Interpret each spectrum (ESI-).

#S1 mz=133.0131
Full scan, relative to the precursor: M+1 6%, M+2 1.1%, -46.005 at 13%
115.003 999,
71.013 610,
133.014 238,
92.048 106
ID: Ion formula C4H5O5-; adduct and structure open. A better scan would help confirm this. Eluted at 14.3 min. Collision energy 30.
Assigned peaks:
71.013 C3H3O2- (loss of CH2O3)
115.003 C4H3O4- (loss of H2O)
133.014 C4H5O5- precursor

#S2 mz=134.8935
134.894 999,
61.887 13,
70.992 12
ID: Reads as inorganic or metal-containing ion. A better scan would help confirm this. Eluted at 14.3 min. Collision energy 30.

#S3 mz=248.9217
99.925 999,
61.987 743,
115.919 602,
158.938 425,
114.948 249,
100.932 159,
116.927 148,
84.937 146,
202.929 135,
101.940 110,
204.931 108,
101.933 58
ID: Reads as inorganic or metal-containing ion. Eluted at 14.3 min. Collision energy 30.

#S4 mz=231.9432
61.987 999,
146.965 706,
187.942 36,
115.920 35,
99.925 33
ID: Reads as inorganic or metal-containing ion. Eluted at 14.3 min. Collision energy 30.

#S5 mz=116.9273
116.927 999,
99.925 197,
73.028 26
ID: Reads as inorganic or metal-containing ion. A better scan would help confirm this. Eluted at 14.3 min. Collision energy 30.

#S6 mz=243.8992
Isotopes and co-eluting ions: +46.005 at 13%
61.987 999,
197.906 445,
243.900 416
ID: Reads as inorganic or metal-containing ion. A better scan would help confirm this. Eluted at 14.3 min. Collision energy 30.

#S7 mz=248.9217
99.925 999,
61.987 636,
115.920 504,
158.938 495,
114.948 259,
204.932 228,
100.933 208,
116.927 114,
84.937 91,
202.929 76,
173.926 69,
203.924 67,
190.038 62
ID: Reads as inorganic or metal-containing ion. Eluted at 14.4 min. Collision energy 30.

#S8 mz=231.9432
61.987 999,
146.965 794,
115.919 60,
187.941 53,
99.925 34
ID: Reads as inorganic or metal-containing ion. Eluted at 14.4 min. Collision energy 30.

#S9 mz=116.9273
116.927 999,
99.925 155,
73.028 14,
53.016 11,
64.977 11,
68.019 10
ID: Reads as inorganic or metal-containing ion. Eluted at 14.4 min. Collision energy 30.

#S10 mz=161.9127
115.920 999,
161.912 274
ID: Reads as inorganic or metal-containing ion. A better scan would help confirm this. Eluted at 14.4 min. Collision energy 30.

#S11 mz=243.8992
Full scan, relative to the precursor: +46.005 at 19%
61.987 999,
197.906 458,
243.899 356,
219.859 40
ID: Reads as inorganic or metal-containing ion. Eluted at 14.4 min. Collision energy 30.

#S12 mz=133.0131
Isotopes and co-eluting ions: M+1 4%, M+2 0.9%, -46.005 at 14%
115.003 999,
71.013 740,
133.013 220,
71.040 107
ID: Ion formula C4H5O5-; adduct and structure open. A better scan would help confirm this. Eluted at 14.4 min. Collision energy 30.
Assigned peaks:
71.013 C3H3O2- (loss of CH2O3)
115.003 C4H3O4- (loss of H2O)
133.013 C4H5O5- precursor

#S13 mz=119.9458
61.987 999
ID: Reads as inorganic or metal-containing ion. Eluted at 14.4 min. Collision energy 30.

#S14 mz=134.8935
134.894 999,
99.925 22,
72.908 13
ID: Reads as inorganic or metal-containing ion. A better scan would help confirm this. Eluted at 14.4 min. Collision energy 30.

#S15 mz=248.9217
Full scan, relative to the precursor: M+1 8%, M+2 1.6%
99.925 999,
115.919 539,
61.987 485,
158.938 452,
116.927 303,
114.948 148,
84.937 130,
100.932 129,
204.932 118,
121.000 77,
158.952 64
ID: Reads as inorganic or metal-containing ion. Eluted at 14.4 min. Collision energy 30.

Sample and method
Source: Arabidopsis thaliana
Acquired on: Thermo Q Exactive HF hybrid Orbitrap
Method: HILIC amide, negative mode
Material: plant tissue
Title: Arabidopsis Nit1 knockout metabolomics
